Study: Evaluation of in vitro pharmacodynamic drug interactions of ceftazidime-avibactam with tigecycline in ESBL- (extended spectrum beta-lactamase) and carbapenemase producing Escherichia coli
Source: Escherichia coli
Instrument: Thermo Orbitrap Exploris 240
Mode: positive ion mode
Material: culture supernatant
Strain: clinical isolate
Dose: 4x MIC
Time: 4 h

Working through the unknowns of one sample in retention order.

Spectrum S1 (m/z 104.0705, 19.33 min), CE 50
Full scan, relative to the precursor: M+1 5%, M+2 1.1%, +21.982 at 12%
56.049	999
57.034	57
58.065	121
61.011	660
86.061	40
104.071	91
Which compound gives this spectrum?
Ion C4H10NO2+, likely [M+H]+ of C4H9NO2; structure open.
Ranked candidates for C4H9NO2 [M+H]+: (3-aminooxetan-3-yl)methanol, NC1(CO)COC1, p=0.11 | none of these, p=0.89
Peak formulas, by exact mass: m/z 56.049 C3H6N+ | m/z 57.034 C3H5O+ | m/z 58.065 C3H8N+ | m/z 86.061 C4H8NO+ | m/z 104.071 C4H10NO2+ precursor

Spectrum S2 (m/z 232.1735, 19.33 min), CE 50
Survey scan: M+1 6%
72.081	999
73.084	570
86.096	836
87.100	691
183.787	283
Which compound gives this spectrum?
[M+H]+ of C11H22N2O3; a weak lead is ValylIsoleucine, CCC(C)C(NC(=O)C(N)C(C)C)C(=O)O or something close to it. Class: Carboxylic acids and derivatives. What was isolated is the M+1 isotope of that ion.

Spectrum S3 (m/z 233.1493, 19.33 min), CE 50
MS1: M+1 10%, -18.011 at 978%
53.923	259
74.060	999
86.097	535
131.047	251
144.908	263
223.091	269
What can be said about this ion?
Tentative composition C10H21N2O4+. Class: Carboxylic acids and derivatives.
Peak formulas, by exact mass: m/z 74.060 C3H8NO+ | m/z 86.097 C5H12N+

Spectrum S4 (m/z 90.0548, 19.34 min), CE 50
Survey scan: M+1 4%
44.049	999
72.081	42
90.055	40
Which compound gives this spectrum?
Ion C3H8NO2+, likely [M+H]+ of C3H7NO2; structure open.
Ranked candidates for C3H7NO2 [M+H]+: Alanine, CC(N)C(=O)O, p=0.34 | Sarcosine, CNCC(=O)O, p=0.04 | beta-Alanine, NCCC(=O)O, p=0.03 | none of these, p=0.59
Peak formulas, by exact mass: m/z 44.049 C2H6N+ | m/z 90.055 C3H8NO2+ precursor

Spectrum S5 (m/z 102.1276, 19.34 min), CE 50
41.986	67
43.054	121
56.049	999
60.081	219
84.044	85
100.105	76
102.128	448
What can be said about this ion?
Ion C6H16N+, likely [M+H]+ of C6H15N; structure open. The spectrum may be mixed.

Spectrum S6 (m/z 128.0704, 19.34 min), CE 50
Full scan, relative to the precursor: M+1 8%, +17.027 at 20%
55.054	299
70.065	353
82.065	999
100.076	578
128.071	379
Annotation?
Ion C6H10NO2+, likely [M+H]+ of C6H9NO2; structure open.
Peak formulas, by exact mass: m/z 55.054 C4H7+ | m/z 70.065 C4H8N+ | m/z 82.065 C5H8N+ | m/z 100.076 C5H10NO+ | m/z 128.071 C6H10NO2+ precursor

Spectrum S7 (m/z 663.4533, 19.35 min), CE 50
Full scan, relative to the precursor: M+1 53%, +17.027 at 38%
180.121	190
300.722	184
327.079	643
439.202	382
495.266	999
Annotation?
Tentative composition C42H64O4P+. Class: Organic phosphoric acids and derivatives.
Ranked candidates for C42H63O4P [M+H]+: Tris(2,4-di-tert-butylphenyl)phosphate, CC(C)(C)c1ccc(OP(=O)(Oc2ccc(C(C)(C)C)cc2C(C)(C)C)Oc2ccc(C(C)(C)C)cc2C(C)(C)C)c(C(C)(C)C)c1, p=0.29 | tris[4-(2-methylheptan-2-yl)phenyl] phosphate, CCCCCC(C)(C)c1ccc(OP(=O)(Oc2ccc(C(C)(C)CCCCC)cc2)Oc2ccc(C(C)(C)CCCCC)cc2)cc1, p=0.06 | none of these, p=0.65
Peak formulas, by exact mass: m/z 439.202 C26H32O4P+ | m/z 495.266 C30H40O4P+

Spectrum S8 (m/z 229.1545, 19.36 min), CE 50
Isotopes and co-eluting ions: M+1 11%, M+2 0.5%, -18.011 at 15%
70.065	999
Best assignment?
Ion C11H21N2O3+, likely [M+H]+ of C11H20N2O3; structure open.
Ranked candidates for C11H20N2O3 [M+H]+: Pro-ile, CCC(C)C(NC(=O)C1CCCN1)C(=O)O, p=0.14 | none of these, p=0.86
Peak formulas, by exact mass: m/z 70.065 C4H8N+

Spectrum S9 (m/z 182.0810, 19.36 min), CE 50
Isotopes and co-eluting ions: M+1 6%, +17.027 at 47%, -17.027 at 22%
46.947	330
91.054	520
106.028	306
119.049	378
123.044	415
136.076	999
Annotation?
Likely Tyrosine, NC(Cc1ccc(O)cc1)C(=O)O (C9H11NO3, [M+H]+). Class: Carboxylic acids and derivatives.
Ranked candidates for C9H11NO3 [M+H]+: Tyrosine, NC(Cc1ccc(O)cc1)C(=O)O, p=0.89 | none of these, p=0.11
Peak formulas, by exact mass: m/z 91.054 C7H7+ benzyl/tropylium | m/z 106.028 C6H4NO+ | m/z 119.049 C8H7O+ | m/z 123.044 C7H7O2+ | m/z 136.076 C8H10NO+ tyrosine immonium

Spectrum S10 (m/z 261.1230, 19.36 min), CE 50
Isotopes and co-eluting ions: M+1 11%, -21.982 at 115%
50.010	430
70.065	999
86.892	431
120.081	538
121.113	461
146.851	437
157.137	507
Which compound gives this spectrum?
Tentative composition C14H17N2O3+. Some main peaks are unassigned, so the spectrum may be mixed.

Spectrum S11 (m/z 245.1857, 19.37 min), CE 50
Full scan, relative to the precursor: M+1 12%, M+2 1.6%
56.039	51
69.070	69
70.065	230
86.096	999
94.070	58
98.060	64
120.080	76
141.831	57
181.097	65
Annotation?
[M+H]+ of C12H24N2O3; a weak lead is H-Leu-Ile-OH, CCC(C)C(NC(=O)C(N)CC(C)C)C(=O)O or something close to it. Class: Carboxylic acids and derivatives.
Peak formulas, by exact mass: m/z 69.070 C5H9+ | m/z 70.065 C4H8N+ | m/z 86.096 C5H12N+ | m/z 98.060 C5H8NO+ | m/z 120.080 C8H10N+

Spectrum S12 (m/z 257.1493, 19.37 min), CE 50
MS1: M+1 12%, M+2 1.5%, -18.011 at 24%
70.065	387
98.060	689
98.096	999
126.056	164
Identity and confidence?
Ion C12H21N2O4+, likely [M+H]+ of C12H20N2O4; structure open. Class: Carboxylic acids and derivatives.
Peak formulas, by exact mass: m/z 70.065 C4H8N+ | m/z 98.060 C5H8NO+ | m/z 98.096 C6H12N+ | m/z 126.056 C6H8NO2+

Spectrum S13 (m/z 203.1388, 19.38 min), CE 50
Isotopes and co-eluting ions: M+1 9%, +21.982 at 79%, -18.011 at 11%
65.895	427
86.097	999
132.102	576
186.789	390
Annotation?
Ion C9H19N2O3+, likely [M+H]+ of C9H18N2O3; structure open. Class: Carboxylic acids and derivatives.
Ranked candidates for C9H18N2O3 [M+H]+: Ala-Ile, CCC(C)C(NC(=O)C(C)N)C(=O)O, p=0.30 | Ala-Leu, CC(C)CC(NC(=O)C(C)N)C(=O)O, p=0.08 | none of these, p=0.62
Peak formulas, by exact mass: m/z 86.097 C5H12N+ | m/z 132.102 C6H14NO2+

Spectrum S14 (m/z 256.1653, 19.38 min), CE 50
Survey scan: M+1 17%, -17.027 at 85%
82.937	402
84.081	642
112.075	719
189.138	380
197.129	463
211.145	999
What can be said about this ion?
Tentative composition C12H22N3O3+.
Peak formulas, by exact mass: m/z 84.081 C5H10N+ | m/z 112.075 C6H10NO+ | m/z 197.129 C10H17N2O2+

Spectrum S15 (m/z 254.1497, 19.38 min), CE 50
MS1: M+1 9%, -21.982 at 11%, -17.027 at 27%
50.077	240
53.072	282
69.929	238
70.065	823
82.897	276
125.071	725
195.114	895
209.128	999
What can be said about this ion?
Tentative composition C12H20N3O3+.
Peak formulas, by exact mass: m/z 70.065 C4H8N+ | m/z 125.071 C6H9N2O+ | m/z 195.114 C10H15N2O2+ | m/z 209.128 C11H17N2O2+

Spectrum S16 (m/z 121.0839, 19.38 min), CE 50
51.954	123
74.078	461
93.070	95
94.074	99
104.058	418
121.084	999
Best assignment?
The ion is C8H10N+. What was isolated is the M+1 isotope of that ion. The spectrum may be mixed.
